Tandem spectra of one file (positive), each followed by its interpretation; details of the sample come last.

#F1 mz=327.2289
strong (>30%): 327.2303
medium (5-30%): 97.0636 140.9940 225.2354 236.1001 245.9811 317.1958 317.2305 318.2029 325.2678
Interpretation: The ion is C20H32NaO2+. This ion alone may not settle the call. RT 569 s.

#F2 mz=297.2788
strong (>30%): 83.0864 [C6H11+] 247.2429 [C18H31+ (loss of CH6O2)] 265.2520 [C18H33O+ (loss of CH4O)] 297.2783 [C19H37O2+ precursor]
medium (5-30%): 121.1014 [C9H13+] 123.1184 135.1152 153.1299 248.2495 266.2495
Interpretation: Probably FA 18:1 methyl ester, C19H36O2, as [M+H]+. Confidence 0.75. RT 575 s.

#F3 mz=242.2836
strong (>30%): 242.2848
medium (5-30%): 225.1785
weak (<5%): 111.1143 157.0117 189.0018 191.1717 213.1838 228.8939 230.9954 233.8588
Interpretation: Best ion formula, uncertain: C16H36N+. RT 580 s.

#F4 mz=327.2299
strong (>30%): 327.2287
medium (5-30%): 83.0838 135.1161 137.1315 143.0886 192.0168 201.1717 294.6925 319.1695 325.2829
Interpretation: The ion is C20H32NaO2+. This ion alone may not settle the call. RT 566 s.

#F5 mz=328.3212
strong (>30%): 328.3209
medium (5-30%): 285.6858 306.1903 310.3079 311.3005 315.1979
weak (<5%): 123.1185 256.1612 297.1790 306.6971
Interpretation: Best ion formula, uncertain: C20H42NO2+. RT 582 s.

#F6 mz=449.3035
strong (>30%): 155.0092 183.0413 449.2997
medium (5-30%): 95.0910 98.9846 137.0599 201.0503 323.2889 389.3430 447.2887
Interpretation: Unknown. RT 575 s.

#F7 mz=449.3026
strong (>30%): 155.0096 [C3H8O5P+] 183.0425 [C5H12O5P+] 201.0509 449.3027 [C23H46O6P+ precursor]
medium (5-30%): 98.9844 [H4O4P+] 127.0167 137.0593 [C8H9O2+] 389.3305 447.2349 447.2883
Interpretation: Best ion formula, uncertain: C23H46O6P+. This ion alone may not settle the call. Confidence 0.59. RT 574 s.

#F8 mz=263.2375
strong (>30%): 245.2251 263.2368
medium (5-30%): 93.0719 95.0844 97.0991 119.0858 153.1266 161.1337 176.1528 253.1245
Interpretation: Best ion formula, uncertain: C18H31O+. May be an in-source fragment. RT 575 s.

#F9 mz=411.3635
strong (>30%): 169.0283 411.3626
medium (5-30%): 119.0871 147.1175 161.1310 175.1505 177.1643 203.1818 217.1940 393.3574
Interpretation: Best ion formula, uncertain: C29H47O+. A better scan would help confirm this. RT 565 s.

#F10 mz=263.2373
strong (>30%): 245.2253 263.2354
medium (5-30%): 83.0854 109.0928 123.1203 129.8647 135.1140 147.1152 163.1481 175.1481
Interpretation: Fragments with one fitting formula: 163.1481 C12H19+, 83.0854 C6H11+. RT 571 s.

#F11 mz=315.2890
strong (>30%): 247.2424 [C18H31+ (loss of CH8O3)] 265.2518 [C18H33O+ (loss of CH6O2)] 297.2786 [C19H37O2+ (loss of H2O)]
medium (5-30%): 83.0857 [C6H11+] 97.1028 121.1003 135.1163 [C10H15+] 149.1333 [C11H17+] 266.2546 298.2824
Interpretation: Tentatively methyl 11-hydroxyoctadecanoate, CCCCCCCC(O)CCCCCCCCCC(=O)OC or a related isomer (C19H38O3, [M+H]+). Class: Fatty Acyls. Confidence 0.52. RT 577 s.
Possible structures for C19H38O3 [M+H]+ (probability): methyl 10-hydroxyoctadecanoate, CCCCCCCCC(O)CCCCCCCCC(=O)OC (0.15); methyl 11-hydroxyoctadecanoate, CCCCCCCC(O)CCCCCCCCCC(=O)OC (0.11); Methyl 12-hydroxyoctadecanoate, CCCCCCC(O)CCCCCCCCCCC(=O)OC (0.09); methyl 13-hydroxyoctadecanoate, CCCCCC(O)CCCCCCCCCCCC(=O)OC (0.09); methyl (9R)-9-hydroxyoctadecanoate, CCCCCCCCCC(O)CCCCCCCC(=O)OC (0.09); other (0.47)

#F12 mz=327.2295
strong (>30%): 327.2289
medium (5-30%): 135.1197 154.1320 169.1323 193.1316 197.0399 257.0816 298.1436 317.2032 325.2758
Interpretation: The ion is C20H32NaO2+. This ion alone may not settle the call. RT 567 s.

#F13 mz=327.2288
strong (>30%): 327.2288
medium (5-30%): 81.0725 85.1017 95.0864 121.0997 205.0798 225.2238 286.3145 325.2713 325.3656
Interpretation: The ion is C20H32NaO2+. This ion alone may not settle the call. RT 568 s.

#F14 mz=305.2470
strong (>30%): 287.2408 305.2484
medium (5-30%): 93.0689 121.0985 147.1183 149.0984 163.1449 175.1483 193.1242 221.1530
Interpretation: The ion is C20H33O2+. RT 565 s.

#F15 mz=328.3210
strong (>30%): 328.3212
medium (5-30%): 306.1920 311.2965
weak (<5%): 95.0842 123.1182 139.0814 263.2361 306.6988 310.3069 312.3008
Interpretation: The ion is C20H42NO2+. RT 581 s.

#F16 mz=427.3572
strong (>30%): 409.3481 [C29H45O+ (loss of H2O)] 427.3570 [C29H47O2+ precursor]
medium (5-30%): 119.0856 [C9H11+] 159.1177 [C12H15+] 175.1472 177.1638 [C13H21+] 189.1628 193.1615 201.1652 215.1795 [C16H23+]
Interpretation: Ion C29H47O2+, likely [M+H]+ of C29H46O2; structure open. Confidence 0.79. RT 580 s.

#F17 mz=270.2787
strong (>30%): 228.2325 [C14H30NO+ (loss of C3H6)] 270.2794 [C17H36NO+ precursor]
weak (<5%): 79.9377 83.0870 176.0771 188.9197 208.1870 209.0925 229.2357 236.9096
Interpretation: Best ion formula, uncertain: C17H36NO+. A better scan would help confirm this. Confidence 0.89. RT 568 s.
Possible structures for C17H35NO [M+H]+ (probability): N-(propan-2-yl)tetradecanamide, CCCCCCCCCCCCCC(=O)NC(C)C (0.11); Capsi-amide, CC(=O)NCCCCCCCCCCCCC(C)C (0.03); 12-methyl-N-propan-2-yltridecanamide, CC(C)CCCCCCCCCCC(=O)NC(C)C (0.03); other (0.83)

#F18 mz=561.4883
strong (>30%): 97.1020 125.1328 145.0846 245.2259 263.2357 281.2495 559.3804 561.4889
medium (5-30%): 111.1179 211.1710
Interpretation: The ion is C36H65O4+. A better scan would help confirm this. RT 575 s.

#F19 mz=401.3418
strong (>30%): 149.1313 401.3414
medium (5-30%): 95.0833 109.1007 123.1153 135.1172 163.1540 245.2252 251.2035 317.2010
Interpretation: The ion is C27H45O2+. RT 564 s.

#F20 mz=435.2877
strong (>30%): 112.9996 [CH6O4P+] 169.0266 [C4H10O5P+] 177.0904 [C11H13O2+] 187.0372 [C4H12O6P+] 435.2908 [C22H44O6P+ precursor]
medium (5-30%): 137.0557 163.0784 169.0009 191.1061 [C12H15O2+] 415.3204
Interpretation: Ion C22H44O6P+, likely [M+H]+ of C22H43O6P; structure open. A better scan would help confirm this. Confidence 0.86. RT 578 s.
Possible structures for C22H43O6P [M+H]+ (probability): CCCCCCCCC=CCCCCCCC=COCC(O)COP(=O)(O)OC (in silico) (0.12); other (0.88)

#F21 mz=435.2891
strong (>30%): 169.0253 [C4H10O5P+] 177.0933 435.2911 [C22H44O6P+ precursor]
medium (5-30%): 109.1022 [C8H13+] 113.0004 [CH6O4P+] 137.0594 [C8H9O2+] 187.0394 191.1083 249.2616 415.3156
Interpretation: Best ion formula, uncertain: C22H44O6P+. A better scan would help confirm this. Confidence 0.65. RT 577 s.

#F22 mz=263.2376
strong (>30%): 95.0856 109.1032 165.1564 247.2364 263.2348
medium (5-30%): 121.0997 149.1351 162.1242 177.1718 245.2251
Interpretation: Fragments with one fitting formula: 95.0856 C7H11+. RT 576 s.

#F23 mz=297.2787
strong (>30%): 247.2428 [C18H31+ (loss of CH6O2)] 265.2523 [C18H33O+ (loss of CH4O)] 297.2787 [C19H37O2+ precursor]
medium (5-30%): 81.0713 83.0860 [C6H11+] 97.1014 [C7H13+] 121.1009 [C9H13+] 135.1167 [C10H15+] 149.1333 [C11H17+] 266.2578
Interpretation: Ion C19H37O2+, likely [M+H]+ of C19H36O2; structure open. Class: Fatty Acyls. Confidence 0.82. RT 577 s.

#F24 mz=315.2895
strong (>30%): 265.2523 [C18H33O+ (loss of CH6O2)] 297.2781 [C19H37O2+ (loss of H2O)]
medium (5-30%): 95.0838 97.1015 [C7H13+] 121.1001 137.1320 [C10H17+] 149.1311 247.2437 266.2543 298.2831
Interpretation: The ion is C19H39O3+. A better scan would help confirm this. Confidence 0.97. RT 576 s.
Possible structures for C19H38O3 [M+H]+ (probability): methyl 8-hydroxyoctadecanoate, CCCCCCCCCCC(O)CCCCCCC(=O)OC (0.04); methyl 3-hydroxyoctadecanoate, CCCCCCCCCCCCCCCC(O)CC(=O)OC (0.03); methyl 18-hydroxyoctadecanoate, COC(=O)CCCCCCCCCCCCCCCCCO (0.03); Methyl 12-hydroxyoctadecanoate, CCCCCCC(O)CCCCCCCCCCC(=O)OC (0.03); other (0.87)

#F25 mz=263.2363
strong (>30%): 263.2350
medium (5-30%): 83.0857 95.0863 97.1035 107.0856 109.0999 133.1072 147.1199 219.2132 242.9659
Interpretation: Fragments with one fitting formula: 107.0856 C8H11+, 95.0863 C7H11+, 83.0857 C6H11+. RT 573 s.

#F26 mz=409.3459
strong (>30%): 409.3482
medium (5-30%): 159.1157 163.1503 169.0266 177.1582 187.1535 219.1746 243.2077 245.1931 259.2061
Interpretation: Best ion formula, uncertain: C29H45O+. RT 580 s.

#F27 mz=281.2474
strong (>30%): 83.0855 [C6H11+] 97.1012 [C7H13+] 111.1166 [C8H15+] 245.2253 263.2358 [C18H31O+ (loss of H2O)] 281.2465 [C18H33O2+ precursor]
medium (5-30%): 95.0858 [C7H11+] 125.1333 [C9H17+] 193.1593 [C13H21O+ (loss of C5H12O)] 264.2403
Interpretation: Ion C18H33O2+, likely [M+H]+ of C18H32O2; structure open. Class: Fatty Acyls. Confidence 0.83. RT 572 s.

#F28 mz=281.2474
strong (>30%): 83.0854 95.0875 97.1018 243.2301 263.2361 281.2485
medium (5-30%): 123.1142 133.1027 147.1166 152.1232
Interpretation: The ion is C18H33O2+. Some main peaks are unassigned, so the spectrum may be mixed. RT 569 s.

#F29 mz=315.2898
strong (>30%): 265.2544 297.2785 [C19H37O2+ (loss of H2O)] 298.2815
medium (5-30%): 83.0859 [C6H11+] 97.1014 [C7H13+] 111.1190 121.1033 135.1164 [C10H15+] 247.2436 266.2545
Interpretation: The ion is C19H39O3+. A better scan would help confirm this. Confidence 0.97. RT 579 s.
Possible structures for C19H38O3 [M+H]+ (probability): methyl 8-hydroxyoctadecanoate, CCCCCCCCCCC(O)CCCCCCC(=O)OC (0.04); methyl 3-hydroxyoctadecanoate, CCCCCCCCCCCCCCCC(O)CC(=O)OC (0.03); methyl 18-hydroxyoctadecanoate, COC(=O)CCCCCCCCCCCCCCCCCO (0.03); Methyl 12-hydroxyoctadecanoate, CCCCCCC(O)CCCCCCCCCCC(=O)OC (0.03); other (0.87)

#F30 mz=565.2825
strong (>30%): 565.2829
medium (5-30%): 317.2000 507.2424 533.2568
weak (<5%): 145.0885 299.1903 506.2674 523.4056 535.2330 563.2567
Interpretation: Precursor loses CH4O to 533.2568. RT 563 s.

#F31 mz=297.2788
strong (>30%): 247.2410 265.2527 [C18H33O+ (loss of CH4O)] 297.2788 [C19H37O2+ precursor]
medium (5-30%): 83.0853 [C6H11+] 111.1162 [C8H15+] 121.1018 [C9H13+] 135.1168 [C10H15+] 149.1330 [C11H17+] 163.1485 [C12H19+] 266.2542
Interpretation: Ion C19H37O2+, likely [M+H]+ of C19H36O2; structure open. Class: Fatty Acyls. Confidence 0.95. RT 578 s.

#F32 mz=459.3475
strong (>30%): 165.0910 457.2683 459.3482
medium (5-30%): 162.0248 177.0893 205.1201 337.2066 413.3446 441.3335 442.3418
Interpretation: Best ion formula, uncertain: C29H47O4+. A better scan would help confirm this. RT 571 s.

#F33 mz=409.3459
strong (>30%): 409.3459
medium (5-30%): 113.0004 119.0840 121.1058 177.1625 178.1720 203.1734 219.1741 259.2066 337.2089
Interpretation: Best ion formula, uncertain: C29H45O+. A better scan would help confirm this. RT 581 s.

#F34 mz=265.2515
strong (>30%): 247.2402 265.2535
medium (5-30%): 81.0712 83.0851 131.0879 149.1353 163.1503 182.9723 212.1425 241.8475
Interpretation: Best ion formula, uncertain: C18H33O+. RT 579 s.

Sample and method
Species: Mus musculus
Acquired on: maXis
Study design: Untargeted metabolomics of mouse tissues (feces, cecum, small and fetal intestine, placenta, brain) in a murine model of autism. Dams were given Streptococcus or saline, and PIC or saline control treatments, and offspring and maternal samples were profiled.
Material: cecum
Treatment: Streptococcus with saline
Dataset: CalTech murine model autism study
